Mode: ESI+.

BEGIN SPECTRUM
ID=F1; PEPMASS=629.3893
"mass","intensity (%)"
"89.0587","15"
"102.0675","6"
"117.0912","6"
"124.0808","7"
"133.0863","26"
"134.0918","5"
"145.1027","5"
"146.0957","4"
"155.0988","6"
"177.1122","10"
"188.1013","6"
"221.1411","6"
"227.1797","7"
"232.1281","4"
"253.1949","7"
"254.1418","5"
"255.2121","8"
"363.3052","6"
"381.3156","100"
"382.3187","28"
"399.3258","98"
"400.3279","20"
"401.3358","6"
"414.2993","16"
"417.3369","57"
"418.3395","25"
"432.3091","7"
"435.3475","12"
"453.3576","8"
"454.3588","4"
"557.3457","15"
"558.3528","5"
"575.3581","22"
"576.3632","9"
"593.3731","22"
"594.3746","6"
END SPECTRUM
C33H57O11+; most likely C33H56O11 as [M+H]+. No structure assigned. RT 4.5 min.

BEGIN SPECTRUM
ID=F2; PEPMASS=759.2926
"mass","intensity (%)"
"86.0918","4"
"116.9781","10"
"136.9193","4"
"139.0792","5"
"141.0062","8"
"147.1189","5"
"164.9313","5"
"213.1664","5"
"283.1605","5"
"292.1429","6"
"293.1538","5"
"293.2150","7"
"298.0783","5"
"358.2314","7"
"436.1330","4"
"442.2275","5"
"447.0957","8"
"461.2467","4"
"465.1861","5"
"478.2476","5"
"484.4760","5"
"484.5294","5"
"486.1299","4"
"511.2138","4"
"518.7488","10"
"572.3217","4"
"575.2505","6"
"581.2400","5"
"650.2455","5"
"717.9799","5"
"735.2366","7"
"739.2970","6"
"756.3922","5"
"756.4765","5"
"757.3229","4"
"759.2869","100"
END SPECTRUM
Tentative composition C39H45FN2NaO11+. Another ion of the same compound would help confirm this. Estimated probability 0.69. RT 4.7 min.
Fragment ions: 759.2869 C39H45FN2NaO11+ precursor | 511.2138 C23H36NaO11+ | 447.0957 C22H17FN2NaO6+ | 442.2275 C18H36NO11+ | 436.1330 C28H19FNO3+ | 293.2150 C18H28FNO+• | 283.1605 C18H20FN2+ | 139.0792 C8H10FN+•

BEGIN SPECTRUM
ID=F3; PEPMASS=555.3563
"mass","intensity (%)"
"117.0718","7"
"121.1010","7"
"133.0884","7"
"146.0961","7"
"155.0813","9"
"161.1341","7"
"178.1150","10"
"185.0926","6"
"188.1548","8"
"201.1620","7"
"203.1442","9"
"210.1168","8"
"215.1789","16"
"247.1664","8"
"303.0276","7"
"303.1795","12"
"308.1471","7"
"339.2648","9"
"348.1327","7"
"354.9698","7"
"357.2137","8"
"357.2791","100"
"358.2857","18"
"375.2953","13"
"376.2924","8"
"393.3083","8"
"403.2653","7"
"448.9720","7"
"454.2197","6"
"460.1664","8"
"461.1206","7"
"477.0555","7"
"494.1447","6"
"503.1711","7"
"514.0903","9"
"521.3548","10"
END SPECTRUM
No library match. No formula scored well. By mass alone: 155.0813 C7H11N2O2+, 146.0961 C10H12N+, 121.1010 C9H13+. RT 4.8 min.

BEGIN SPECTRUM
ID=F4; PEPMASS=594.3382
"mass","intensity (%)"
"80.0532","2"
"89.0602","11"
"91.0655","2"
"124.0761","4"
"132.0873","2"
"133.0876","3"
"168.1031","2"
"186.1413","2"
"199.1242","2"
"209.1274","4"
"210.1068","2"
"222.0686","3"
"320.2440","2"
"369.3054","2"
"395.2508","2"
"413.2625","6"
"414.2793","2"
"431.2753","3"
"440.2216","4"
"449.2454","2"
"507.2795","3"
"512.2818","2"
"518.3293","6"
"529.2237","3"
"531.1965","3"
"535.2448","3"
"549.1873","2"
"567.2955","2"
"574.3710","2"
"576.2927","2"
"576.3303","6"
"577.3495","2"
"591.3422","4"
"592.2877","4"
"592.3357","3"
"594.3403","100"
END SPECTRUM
Tentative composition C33H49NNaO7+. Another ion of the same compound would help confirm this. RT 4.6 min.

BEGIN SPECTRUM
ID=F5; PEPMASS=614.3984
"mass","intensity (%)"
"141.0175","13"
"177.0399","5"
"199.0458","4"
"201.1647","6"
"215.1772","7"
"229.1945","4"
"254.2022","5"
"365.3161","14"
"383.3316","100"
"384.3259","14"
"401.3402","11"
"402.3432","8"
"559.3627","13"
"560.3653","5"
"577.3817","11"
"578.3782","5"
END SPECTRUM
Tentative composition C33H57O10+. The selected precursor is its M+1 isotope peak. RT 5.0 min.

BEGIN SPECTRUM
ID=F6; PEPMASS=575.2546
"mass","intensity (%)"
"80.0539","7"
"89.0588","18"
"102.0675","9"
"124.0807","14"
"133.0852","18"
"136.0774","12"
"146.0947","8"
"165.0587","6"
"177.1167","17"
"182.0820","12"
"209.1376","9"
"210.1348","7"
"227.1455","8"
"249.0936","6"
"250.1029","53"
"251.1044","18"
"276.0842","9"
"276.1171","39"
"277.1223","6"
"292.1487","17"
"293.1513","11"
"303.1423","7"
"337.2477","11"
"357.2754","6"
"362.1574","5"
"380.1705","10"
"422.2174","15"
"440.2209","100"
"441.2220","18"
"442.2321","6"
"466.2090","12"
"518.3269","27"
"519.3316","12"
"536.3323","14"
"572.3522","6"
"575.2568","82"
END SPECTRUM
Likely para-Hydroxyatorvastatin, CC(C)c1c(C(=O)Nc2ccc(O)cc2)c(-c2ccccc2)c(-c2ccc(F)cc2)n1CCC(O)CC(O)CC(=O)O or a close isomer (C33H35FN2O6, [M+H]+). Likely class: Pyrroles. This scan alone may not settle the call. Estimated probability 0.76. RT 4.6 min.
Fragment ions: 575.2568 C33H36FN2O6+ precursor | 466.2090 C26H30N2O6+• | 292.1487 C20H19FN+ | 276.1171 C19H15FN+ | 250.1029 C17H13FN+ | 209.1376 C9H21O5+ | 182.0820 C6H13FNO4+ | 136.0774 C5H11FNO2+
Ranked candidates for C33H35FN2O6 [M+H]+: para-Hydroxyatorvastatin, CC(C)c1c(C(=O)Nc2ccc(O)cc2)c(-c2ccccc2)c(-c2ccc(F)cc2)n1CCC(O)CC(O)CC(=O)O (0.32) | ortho-Hydroxyatorvastatin, CC(C)c1c(C(=O)Nc2ccccc2O)c(-c2ccccc2)c(-c2ccc(F)cc2)n1CCC(O)CC(O)CC(=O)O (0.30) | CC(C)c1c(C(=O)Nc2cccc(O)c2)c(-c2ccccc2)c(-c2ccc(F)cc2)n1CCC(O)CC(O)CC(=O)O (0.06) | not listed (0.32)

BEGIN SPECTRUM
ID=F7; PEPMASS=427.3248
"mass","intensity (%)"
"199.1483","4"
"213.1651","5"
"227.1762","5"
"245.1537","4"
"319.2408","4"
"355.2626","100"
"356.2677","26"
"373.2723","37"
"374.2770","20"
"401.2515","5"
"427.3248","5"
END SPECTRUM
[M+NH4]+ of C24H40O5; a weak lead is cholic acid, CC(CCC(=O)O)C1CCC2C3C(O)CC4CC(O)CCC4(C)C3CC(O)C12C or something close to it. Likely class: Steroids and steroid derivatives. The selected precursor is its M+1 isotope peak. Estimated probability 0.60. RT 4.8 min.

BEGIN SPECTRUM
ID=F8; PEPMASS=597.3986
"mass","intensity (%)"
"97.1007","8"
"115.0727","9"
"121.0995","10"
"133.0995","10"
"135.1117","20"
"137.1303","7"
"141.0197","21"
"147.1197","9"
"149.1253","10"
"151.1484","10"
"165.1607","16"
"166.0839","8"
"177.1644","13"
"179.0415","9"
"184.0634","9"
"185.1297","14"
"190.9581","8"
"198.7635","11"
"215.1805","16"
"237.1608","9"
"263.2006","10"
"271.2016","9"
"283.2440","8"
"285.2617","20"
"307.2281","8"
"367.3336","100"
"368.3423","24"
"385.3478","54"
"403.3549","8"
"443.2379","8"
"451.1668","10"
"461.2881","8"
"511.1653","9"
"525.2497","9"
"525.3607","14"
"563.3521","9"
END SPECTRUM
Tentative composition C33H57O9+. This scan alone may not settle the call. RT 5.4 min.

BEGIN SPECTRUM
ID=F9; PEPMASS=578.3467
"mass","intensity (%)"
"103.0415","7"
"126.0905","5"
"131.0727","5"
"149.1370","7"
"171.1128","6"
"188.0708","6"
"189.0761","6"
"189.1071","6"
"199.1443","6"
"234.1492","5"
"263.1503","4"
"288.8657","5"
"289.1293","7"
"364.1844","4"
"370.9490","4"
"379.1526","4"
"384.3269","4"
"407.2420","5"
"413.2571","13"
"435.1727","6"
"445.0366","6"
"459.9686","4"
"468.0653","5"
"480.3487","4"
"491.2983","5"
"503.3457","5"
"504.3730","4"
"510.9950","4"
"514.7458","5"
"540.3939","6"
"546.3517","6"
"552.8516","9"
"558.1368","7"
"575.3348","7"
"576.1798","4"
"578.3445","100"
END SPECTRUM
The ion is C33H49NNaO6+. Another ion of the same compound would help confirm this. RT 5.1 min.

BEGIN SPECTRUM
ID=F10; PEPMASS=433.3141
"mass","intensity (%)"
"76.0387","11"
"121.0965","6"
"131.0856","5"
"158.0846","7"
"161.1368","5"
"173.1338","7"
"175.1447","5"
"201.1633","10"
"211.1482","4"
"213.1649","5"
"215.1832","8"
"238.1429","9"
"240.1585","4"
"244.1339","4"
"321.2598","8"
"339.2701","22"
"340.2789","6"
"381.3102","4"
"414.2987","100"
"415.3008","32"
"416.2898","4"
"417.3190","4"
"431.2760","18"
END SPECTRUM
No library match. No formula scored well. By mass alone: 121.0965 C4H13N2O2+, 76.0387 C2H6NO2+. RT 4.9 min.

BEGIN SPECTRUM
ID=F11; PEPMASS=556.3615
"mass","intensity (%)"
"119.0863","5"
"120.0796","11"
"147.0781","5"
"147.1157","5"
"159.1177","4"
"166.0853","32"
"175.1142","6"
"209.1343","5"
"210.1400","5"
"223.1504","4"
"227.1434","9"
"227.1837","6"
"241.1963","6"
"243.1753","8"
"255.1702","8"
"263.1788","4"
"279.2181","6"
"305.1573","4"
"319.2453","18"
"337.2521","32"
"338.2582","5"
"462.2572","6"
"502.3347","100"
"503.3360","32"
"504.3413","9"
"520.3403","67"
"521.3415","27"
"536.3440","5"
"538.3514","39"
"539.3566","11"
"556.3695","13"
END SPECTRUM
Tentative composition C33H50NO6+. This scan alone may not settle the call. RT 5.1 min.

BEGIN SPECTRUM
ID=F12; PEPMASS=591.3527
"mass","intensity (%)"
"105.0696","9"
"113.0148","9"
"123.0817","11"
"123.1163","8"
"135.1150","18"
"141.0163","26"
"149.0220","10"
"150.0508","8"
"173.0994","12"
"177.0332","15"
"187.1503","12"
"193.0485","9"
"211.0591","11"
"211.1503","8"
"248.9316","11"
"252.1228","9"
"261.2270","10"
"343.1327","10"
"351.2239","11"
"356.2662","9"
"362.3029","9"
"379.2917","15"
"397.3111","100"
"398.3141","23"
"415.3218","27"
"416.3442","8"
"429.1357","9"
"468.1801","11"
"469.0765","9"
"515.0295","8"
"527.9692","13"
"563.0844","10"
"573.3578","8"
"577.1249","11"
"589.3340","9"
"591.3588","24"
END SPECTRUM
The ion is C33H51O9+. RT 5.2 min.

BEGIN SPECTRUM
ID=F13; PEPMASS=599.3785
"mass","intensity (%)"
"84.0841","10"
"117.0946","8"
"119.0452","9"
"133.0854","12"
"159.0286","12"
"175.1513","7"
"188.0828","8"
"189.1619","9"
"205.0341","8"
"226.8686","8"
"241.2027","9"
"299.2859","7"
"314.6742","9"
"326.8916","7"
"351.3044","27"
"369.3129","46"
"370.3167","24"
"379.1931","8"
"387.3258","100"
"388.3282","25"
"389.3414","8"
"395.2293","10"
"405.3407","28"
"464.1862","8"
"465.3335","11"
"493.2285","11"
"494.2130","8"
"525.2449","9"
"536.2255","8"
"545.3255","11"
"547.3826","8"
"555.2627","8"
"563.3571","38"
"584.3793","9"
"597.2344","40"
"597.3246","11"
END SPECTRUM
Tentative composition C32H55O10+. RT 4.7 min.

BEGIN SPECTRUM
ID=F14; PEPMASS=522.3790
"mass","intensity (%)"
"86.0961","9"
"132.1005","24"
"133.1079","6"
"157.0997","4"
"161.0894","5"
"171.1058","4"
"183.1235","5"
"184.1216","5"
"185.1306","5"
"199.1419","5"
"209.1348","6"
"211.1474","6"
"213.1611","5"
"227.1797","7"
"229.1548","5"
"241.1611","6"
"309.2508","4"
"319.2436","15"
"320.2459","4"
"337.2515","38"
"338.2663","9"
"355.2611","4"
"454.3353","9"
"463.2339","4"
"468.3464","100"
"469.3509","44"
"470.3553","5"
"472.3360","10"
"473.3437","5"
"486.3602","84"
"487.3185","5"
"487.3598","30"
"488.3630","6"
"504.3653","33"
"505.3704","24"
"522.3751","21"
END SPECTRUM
The ion is C30H52NO6+. This scan alone may not settle the call. RT 5.1 min.

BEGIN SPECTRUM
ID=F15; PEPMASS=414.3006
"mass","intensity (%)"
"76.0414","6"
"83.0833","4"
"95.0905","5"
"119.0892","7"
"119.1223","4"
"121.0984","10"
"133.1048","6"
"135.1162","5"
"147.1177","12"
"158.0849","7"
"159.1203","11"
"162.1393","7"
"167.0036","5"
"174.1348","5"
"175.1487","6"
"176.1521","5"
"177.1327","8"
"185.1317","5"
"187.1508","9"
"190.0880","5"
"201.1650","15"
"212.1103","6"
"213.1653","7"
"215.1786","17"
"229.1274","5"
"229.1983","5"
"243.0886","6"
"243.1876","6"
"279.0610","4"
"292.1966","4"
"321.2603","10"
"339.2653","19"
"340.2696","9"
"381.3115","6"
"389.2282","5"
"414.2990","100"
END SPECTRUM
The ion is C26H40NO3+. Possibly formed in the source. RT 4.9 min.

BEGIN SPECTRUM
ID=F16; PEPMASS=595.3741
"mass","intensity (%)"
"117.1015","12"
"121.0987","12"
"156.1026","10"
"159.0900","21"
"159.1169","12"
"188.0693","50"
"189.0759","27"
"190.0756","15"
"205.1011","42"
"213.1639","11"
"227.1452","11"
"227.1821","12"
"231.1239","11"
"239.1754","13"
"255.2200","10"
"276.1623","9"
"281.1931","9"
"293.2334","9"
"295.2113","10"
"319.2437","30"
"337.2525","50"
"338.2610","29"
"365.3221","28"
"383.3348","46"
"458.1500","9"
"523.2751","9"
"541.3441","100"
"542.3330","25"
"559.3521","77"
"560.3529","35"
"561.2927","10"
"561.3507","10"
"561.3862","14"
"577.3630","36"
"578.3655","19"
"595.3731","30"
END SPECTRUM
The ion is C35H51N2O6+. This scan alone may not settle the call. RT 5.1 min.

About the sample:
Source: Homo sapiens
Mass spectrometer: maXis
Preparation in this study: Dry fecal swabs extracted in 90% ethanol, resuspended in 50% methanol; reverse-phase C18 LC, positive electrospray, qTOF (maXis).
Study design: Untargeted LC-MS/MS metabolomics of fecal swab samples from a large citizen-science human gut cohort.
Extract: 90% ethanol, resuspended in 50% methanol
Clinical group: unhealthy (not otherwise specified)
Material: feces
Data set: AmericanGut3K dataset
